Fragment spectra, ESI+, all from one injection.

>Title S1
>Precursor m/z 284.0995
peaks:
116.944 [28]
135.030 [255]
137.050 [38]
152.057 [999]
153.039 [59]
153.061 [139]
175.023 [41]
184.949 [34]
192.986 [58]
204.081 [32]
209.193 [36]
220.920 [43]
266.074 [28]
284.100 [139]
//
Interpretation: Losses from the precursor: C5H8O4 to 152.057. [M+H]+ of C10H13N5O5; a weak lead is Guanosine, Nc1nc2c(ncn2C2OC(CO)C(O)C2O)c(=O)[nH]1 or something close to it. Class: Purine nucleosides. Estimated probability 0.59. tR 26 s.
Chance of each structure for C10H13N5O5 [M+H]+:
  Guanosine, Nc1nc2c(ncn2C2OC(CO)C(O)C2O)c(=O)[nH]1 (0.13)
  Crotonoside, Nc1nc(O)nc2c1ncn2C1OC(CO)C(O)C1O (0.05)
  other (0.82)

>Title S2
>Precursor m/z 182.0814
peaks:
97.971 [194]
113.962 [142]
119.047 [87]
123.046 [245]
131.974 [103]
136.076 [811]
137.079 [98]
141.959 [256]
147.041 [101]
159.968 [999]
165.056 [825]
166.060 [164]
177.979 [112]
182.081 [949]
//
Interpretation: Losses from the precursor: CH2O2 to 136.076. Composition C9H12NO3+; not identified further. A better scan would help confirm this. tR 26 s.

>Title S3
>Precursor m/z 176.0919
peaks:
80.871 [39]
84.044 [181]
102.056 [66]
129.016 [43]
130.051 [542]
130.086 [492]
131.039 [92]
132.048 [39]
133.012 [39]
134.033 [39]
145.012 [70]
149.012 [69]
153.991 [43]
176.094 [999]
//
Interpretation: Losses from the precursor: CH2O2 to 130.086, C2H6O to 130.051. By mass alone: 130.086 C6H12NO2+, 84.044 C4H6NO+. Commonly read as 84.044 (glutamate or glutamine fragment), though other structures fit. tR 27 s.

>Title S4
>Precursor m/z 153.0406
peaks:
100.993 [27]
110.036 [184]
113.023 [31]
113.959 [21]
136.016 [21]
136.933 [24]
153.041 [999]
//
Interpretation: Ion formula probably C5H5N4O2+. tR 27 s.

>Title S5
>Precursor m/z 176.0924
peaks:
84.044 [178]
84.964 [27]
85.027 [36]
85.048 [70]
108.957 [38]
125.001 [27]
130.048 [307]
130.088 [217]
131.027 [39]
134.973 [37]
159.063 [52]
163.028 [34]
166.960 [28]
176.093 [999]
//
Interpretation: Losses from the precursor: CH2O2 to 130.088. Composition C7H14NO4+; not identified further. A better scan would help confirm this. tR 28 s.

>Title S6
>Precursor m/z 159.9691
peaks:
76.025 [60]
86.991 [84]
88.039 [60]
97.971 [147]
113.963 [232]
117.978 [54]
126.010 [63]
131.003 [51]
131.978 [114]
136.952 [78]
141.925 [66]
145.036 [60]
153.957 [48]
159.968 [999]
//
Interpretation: Likely inorganic or metal-containing ion. A better scan would help confirm this. Estimated probability 0.77. tR 30 s.

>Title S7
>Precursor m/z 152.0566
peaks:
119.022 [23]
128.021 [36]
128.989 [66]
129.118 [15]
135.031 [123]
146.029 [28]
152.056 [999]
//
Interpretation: Ion formula probably C5H6N5O+. tR 32 s.

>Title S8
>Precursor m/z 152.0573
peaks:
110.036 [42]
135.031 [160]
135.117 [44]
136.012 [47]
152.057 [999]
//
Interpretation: Losses from the precursor: NH3 to 135.031. Ion formula probably C5H6N5O+. A better scan would help confirm this. tR 35 s.

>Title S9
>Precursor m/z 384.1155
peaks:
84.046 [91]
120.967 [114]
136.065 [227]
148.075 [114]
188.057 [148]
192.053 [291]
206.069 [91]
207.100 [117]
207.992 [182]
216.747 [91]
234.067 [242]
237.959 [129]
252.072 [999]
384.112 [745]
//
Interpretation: Losses from the precursor: C5H8O4 to 252.072. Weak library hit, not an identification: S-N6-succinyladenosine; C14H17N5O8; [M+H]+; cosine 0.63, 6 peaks. tR 38 s.

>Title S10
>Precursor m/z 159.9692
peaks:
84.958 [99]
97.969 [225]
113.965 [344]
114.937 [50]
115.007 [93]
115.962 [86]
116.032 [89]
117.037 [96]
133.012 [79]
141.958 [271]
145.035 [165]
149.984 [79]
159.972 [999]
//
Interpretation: Likely inorganic or metal-containing ion. Estimated probability 0.65. tR 40 s.

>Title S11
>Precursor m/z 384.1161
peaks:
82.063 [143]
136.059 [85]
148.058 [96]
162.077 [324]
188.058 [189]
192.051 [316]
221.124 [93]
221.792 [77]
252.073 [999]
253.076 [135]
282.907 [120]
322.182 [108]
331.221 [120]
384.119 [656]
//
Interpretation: Losses from the precursor: C5H8O4 to 252.073. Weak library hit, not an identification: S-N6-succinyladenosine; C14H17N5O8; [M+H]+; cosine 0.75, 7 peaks. tR 40 s.

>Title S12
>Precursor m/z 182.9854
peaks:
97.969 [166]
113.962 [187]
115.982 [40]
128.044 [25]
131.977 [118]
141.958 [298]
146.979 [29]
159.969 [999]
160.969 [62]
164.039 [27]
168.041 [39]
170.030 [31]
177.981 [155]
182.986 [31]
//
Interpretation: Likely inorganic or metal-containing ion. Estimated probability 0.80. tR 56 s.

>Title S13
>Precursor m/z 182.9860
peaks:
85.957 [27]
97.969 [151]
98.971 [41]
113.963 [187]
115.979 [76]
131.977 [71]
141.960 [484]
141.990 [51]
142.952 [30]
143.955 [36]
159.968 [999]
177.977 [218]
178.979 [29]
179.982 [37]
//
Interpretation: Likely inorganic or metal-containing ion. Estimated probability 0.80. tR 58 s.

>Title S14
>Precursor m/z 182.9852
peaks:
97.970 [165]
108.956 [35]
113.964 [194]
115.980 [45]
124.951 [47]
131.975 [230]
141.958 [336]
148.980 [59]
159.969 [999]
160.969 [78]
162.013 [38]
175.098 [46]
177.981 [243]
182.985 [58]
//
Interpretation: Likely inorganic or metal-containing ion. Estimated probability 0.80. tR 59 s.

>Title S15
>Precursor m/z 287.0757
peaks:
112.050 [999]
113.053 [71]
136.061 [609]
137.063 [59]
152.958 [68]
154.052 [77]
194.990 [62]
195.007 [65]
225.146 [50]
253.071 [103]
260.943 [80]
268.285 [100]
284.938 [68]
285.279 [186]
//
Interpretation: Ion formula probably C11H12N4NaO4+. This ion alone may not settle the call. Estimated probability 0.85. tR 62 s.

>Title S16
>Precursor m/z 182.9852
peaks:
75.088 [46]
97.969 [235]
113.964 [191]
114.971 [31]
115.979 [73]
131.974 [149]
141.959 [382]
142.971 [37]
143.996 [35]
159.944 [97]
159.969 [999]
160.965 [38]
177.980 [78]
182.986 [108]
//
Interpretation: Likely inorganic or metal-containing ion. Estimated probability 0.80. tR 63 s.

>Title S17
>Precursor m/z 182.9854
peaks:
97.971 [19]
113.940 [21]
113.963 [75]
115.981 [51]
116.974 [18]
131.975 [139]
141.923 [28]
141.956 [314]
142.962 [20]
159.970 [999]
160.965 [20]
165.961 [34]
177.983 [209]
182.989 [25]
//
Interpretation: Likely inorganic or metal-containing ion. Estimated probability 0.80. tR 67 s.

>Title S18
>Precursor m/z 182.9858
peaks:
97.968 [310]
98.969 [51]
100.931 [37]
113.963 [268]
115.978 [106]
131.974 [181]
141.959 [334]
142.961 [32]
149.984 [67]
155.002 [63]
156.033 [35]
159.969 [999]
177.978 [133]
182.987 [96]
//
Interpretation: Likely inorganic or metal-containing ion. Estimated probability 0.80. tR 67 s.

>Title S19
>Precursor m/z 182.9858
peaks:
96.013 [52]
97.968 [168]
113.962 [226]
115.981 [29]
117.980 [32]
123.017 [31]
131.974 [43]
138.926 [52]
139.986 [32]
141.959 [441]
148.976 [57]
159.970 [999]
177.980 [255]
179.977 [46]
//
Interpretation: Likely inorganic or metal-containing ion. Estimated probability 0.80. tR 68 s.

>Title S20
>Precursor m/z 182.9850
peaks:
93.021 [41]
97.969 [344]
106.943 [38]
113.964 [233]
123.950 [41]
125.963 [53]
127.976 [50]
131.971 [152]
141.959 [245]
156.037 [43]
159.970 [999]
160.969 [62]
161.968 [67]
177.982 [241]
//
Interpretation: Likely inorganic or metal-containing ion. Estimated probability 0.80. tR 69 s.

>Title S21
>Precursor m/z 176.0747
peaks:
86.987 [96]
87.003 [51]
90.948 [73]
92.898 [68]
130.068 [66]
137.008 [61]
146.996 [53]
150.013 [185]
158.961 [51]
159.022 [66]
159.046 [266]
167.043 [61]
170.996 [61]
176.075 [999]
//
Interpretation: Ion formula probably C7H14NO2S+. A better scan would help confirm this. tR 69 s.

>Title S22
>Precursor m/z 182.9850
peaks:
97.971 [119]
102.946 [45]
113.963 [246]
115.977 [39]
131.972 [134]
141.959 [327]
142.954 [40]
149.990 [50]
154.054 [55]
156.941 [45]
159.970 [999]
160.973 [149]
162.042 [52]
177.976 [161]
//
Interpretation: Likely inorganic or metal-containing ion. Estimated probability 0.80. tR 70 s.

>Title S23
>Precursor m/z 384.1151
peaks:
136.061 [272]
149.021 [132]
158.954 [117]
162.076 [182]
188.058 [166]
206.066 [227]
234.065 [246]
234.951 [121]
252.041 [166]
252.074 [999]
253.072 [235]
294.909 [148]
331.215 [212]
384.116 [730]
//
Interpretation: [M+H]+ of C14H17N5O8; best candidate, uncertain: S-N6-succinyladenosine, O=C(O)CC(Nc1ncnc2c1ncn2C1OC(CO)C(O)C1O)C(=O)O. Class: Purine nucleosides. Estimated probability 0.55. tR 70 s.
Chance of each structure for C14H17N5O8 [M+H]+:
  S-N6-succinyladenosine, O=C(O)CC(Nc1ncnc2c1ncn2C1OC(CO)C(O)C1O)C(=O)O (0.55)
  other (0.45)

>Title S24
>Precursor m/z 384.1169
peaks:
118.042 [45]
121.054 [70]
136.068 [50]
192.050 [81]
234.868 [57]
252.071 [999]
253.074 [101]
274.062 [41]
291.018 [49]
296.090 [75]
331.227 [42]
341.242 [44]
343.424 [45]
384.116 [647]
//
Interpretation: [M+H]+ of C14H17N5O8; a weak lead is S-N6-succinyladenosine, O=C(O)CC(Nc1ncnc2c1ncn2C1OC(CO)C(O)C1O)C(=O)O or something close to it. Estimated probability 0.56. tR 72 s.
Chance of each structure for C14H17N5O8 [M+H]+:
  S-N6-succinyladenosine, O=C(O)CC(Nc1ncnc2c1ncn2C1OC(CO)C(O)C1O)C(=O)O (0.45)
  other (0.55)

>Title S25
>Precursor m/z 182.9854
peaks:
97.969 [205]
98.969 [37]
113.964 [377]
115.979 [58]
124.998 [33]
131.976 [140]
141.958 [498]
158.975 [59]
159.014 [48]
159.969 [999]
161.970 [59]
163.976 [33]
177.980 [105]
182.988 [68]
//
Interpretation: Likely inorganic or metal-containing ion. Estimated probability 0.80. tR 72 s.

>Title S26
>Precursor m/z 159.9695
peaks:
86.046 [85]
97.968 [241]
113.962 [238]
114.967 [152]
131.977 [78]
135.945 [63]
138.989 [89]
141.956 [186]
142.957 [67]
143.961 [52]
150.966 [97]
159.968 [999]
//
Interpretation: Likely inorganic or metal-containing ion. Estimated probability 0.80. tR 73 s.

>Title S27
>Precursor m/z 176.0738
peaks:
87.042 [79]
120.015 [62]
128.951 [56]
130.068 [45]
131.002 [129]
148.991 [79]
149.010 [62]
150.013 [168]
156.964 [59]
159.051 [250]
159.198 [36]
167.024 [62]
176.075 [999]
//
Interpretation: Losses from the precursor: CH2O2 to 130.068. Ion formula probably C7H14NO2S+. A better scan would help confirm this. tR 73 s.

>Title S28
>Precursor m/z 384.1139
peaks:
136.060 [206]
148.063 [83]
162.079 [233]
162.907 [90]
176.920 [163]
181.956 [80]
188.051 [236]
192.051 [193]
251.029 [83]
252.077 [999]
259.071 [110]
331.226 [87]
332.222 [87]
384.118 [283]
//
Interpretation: Composition C14H18N5O8+; not identified further. A better scan would help confirm this. tR 73 s.

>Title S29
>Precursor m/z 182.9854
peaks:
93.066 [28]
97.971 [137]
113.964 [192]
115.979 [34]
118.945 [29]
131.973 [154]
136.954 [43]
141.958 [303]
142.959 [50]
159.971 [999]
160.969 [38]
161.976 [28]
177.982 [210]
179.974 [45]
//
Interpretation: Likely inorganic or metal-containing ion. Estimated probability 0.80. tR 73 s.

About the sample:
Organism or sample type: Mus musculus
Instrument: maXis
Study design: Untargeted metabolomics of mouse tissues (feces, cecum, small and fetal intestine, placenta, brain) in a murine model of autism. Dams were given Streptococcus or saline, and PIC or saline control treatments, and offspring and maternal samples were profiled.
Material: fetal intestine
Treatment: Streptococcus with saline
Data set: CalTech murine model autism study
